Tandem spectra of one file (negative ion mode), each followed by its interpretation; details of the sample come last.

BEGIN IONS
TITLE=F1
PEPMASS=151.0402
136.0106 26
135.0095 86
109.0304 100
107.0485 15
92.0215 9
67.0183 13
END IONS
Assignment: [M-H]- of C8H8O3; best candidate, uncertain: 2',4'-dihydroxyacetophenone, CC(=O)c1ccc(O)cc1O. Retention 170 s. CE 15.
Fragment ions: 109.0304: C6H5O2- loss of C2H2O; 67.0183: C4H3O- loss of C4H4O2
Candidates for C8H8O3 [M-H]-, with the chance of each: 2',4'-dihydroxyacetophenone, CC(=O)c1ccc(O)cc1O: 57%; 2,6-dihydroxyacetophenone, CC(=O)c1c(O)cccc1O: 13%; Resorcinol monoacetate, CC(=O)Oc1cccc(O)c1: 13%; 2',3'-Dihydroxyacetophenone, CC(=O)c1cccc(O)c1O: 5%; something else: 12%

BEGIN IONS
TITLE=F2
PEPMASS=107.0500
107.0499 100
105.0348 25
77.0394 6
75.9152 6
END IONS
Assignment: Ion formula C7H7O-; adduct and structure open. Possibly formed in the source. Retention 174 s. CE 15.

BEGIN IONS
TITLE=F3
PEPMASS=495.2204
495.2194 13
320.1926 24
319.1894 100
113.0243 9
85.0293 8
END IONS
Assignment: Likely formula C25H36O10 ([M-H]-, ion C25H35O10-). Retention 178 s. CE 15.
Fragment ions: 495.2194: precursor; 319.1894: C19H27O4-; 113.0243: C5H5O3-; 85.0293: C4H5O2-

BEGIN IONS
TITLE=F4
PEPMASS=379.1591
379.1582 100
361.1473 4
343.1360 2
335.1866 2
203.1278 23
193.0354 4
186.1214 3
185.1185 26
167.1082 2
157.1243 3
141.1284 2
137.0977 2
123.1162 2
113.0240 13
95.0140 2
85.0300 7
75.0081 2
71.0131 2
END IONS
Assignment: Likely formula C16H28O10 ([M-H]-, ion C16H27O10-). A better scan would help confirm this. Retention 186 s. CE 15.
Fragment ions: 379.1582: precursor; 203.1278: C10H19O4-; 193.0354: C6H9O7-; 185.1185: C10H17O3-; 167.1082: C10H15O2-; 157.1243: C9H17O2-; 141.1284: C9H17O-; 137.0977: C9H13O-; 113.0240: C5H5O3-; 95.0140: C5H3O2-; 85.0300: C4H5O2-; 75.0081: C2H3O3-; 71.0131: C3H3O2-

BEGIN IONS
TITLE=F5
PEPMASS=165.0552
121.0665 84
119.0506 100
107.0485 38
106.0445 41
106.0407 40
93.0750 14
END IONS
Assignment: Ion formula C9H9O3-; adduct and structure open. A better scan would help confirm this. Retention 187 s. CE 15.
Fragment ions: 121.0665: C8H9O- loss of CO2; 119.0506: C8H7O- loss of CH2O2

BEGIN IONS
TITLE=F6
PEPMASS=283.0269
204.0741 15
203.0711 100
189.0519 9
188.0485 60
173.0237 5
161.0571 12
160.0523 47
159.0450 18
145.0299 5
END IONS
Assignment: Precursor loses SO3 to 203.0711. Tentative formulas, best first: C12H11O6S- 0.68. The first would be C12H12O6S as [M-H]-. If C12H11O6S-: main product ions: 203.0711 C12H11O3-, 159.0450 C10H7O2-, 145.0299 C9H5O2-. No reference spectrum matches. Retention 189 s. CE 15.

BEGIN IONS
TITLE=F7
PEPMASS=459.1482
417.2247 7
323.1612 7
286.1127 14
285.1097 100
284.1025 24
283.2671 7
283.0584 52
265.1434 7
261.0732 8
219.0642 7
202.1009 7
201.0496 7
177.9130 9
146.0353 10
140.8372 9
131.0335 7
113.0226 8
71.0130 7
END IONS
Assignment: No confident formula. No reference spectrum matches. Retention 192 s. CE 15.

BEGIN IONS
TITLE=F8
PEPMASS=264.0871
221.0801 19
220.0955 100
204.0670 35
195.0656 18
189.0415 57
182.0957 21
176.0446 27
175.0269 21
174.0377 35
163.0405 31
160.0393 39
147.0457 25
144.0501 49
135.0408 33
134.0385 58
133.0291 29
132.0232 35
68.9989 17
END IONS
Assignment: Best ion formula, uncertain: C13H14NO5-. Retention 197 s. CE 15.

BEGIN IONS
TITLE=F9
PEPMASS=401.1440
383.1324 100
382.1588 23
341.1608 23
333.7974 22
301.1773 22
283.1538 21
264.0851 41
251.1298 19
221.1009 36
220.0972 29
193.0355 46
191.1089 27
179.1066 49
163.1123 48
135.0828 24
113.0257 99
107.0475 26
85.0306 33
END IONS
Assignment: Best ion formula, uncertain: C18H25O10-. Retention 198 s. CE 15.
Fragment ions: 383.1324: C18H23O9- loss of H2O; 283.1538: C15H23O5-; 251.1298: C14H19O4-; 193.0355: C6H9O7-; 191.1089: C12H15O2-; 179.1066: C11H15O2-; 163.1123: C11H15O-; 135.0828: C9H11O-; 113.0257: C5H5O3-; 85.0306: C4H5O2-

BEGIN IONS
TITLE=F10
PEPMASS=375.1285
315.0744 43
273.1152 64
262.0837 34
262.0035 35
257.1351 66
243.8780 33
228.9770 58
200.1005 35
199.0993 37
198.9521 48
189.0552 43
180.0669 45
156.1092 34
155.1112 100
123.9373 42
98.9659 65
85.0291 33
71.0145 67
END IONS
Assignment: Best ion formula, uncertain: C16H23O10-. A better scan would help confirm this. Much of the strong signal is not assigned to this ion. Retention 199 s. CE 15.

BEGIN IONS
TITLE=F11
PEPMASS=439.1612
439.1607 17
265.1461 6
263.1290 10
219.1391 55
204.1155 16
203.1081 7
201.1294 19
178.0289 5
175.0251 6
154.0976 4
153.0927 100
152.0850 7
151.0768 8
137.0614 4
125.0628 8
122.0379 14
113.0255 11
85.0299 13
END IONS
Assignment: Likely formula C21H28O10 ([M-H]-, ion C21H27O10-). Retention 202 s. CE 15.
Fragment ions: 439.1607: precursor; 265.1461: C15H21O4-; 263.1290: C15H19O4-; 219.1391: C14H19O2-; 203.1081: C13H15O2-; 201.1294: C14H17O-; 175.0251: C6H7O6-; 153.0927: C9H13O2-; 151.0768: C9H11O2-; 137.0614: C8H9O2-; 113.0255: C5H5O3-; 85.0299: C4H5O2-
Candidates for C21H28O10 [M-H]-, with the chance of each: CC(C=CC1(O)C(C)=CC(=O)CC1(C)C)=CC(=O)OC1OC(C(=O)O)C(O)C(O)C1O (in silico): 15%; something else: 85%

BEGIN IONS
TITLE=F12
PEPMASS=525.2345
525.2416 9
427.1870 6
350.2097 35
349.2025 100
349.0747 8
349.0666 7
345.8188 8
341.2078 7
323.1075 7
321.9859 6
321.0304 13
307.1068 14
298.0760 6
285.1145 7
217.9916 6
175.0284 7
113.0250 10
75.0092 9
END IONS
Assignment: Best ion formula, uncertain: C26H37O11-. Retention 202 s. CE 15.
Fragment ions: 349.2025: C20H29O5-; 285.1145: C17H17O4-; 113.0250: C5H5O3-; 75.0092: C2H3O3-

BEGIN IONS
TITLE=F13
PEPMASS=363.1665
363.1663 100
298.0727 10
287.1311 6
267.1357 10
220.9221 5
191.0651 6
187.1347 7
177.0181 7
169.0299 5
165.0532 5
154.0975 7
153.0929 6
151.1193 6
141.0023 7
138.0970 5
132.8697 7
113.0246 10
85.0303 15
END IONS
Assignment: Ion formula C16H27O9-; adduct and structure open. A better scan would help confirm this. Retention 203 s. CE 15.

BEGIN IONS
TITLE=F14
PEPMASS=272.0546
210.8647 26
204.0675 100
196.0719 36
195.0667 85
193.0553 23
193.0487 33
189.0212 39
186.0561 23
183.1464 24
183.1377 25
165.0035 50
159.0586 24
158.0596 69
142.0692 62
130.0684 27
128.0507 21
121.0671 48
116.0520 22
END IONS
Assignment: Precursor loses C3H2O3 to 186.0561. No confident formula. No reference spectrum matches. Retention 206 s. CE 15.

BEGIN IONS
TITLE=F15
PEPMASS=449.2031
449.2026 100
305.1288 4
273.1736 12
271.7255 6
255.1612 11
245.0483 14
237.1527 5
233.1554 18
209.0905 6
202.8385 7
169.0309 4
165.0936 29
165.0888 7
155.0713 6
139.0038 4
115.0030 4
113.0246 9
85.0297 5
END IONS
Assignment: Precursor loses C6H8O6 to 273.1736. Tentative formulas, best first: C21H29N4O7- 0.37. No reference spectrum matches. Retention 209 s. CE 15.

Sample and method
Instrument: Waters SYNAPT G2-S
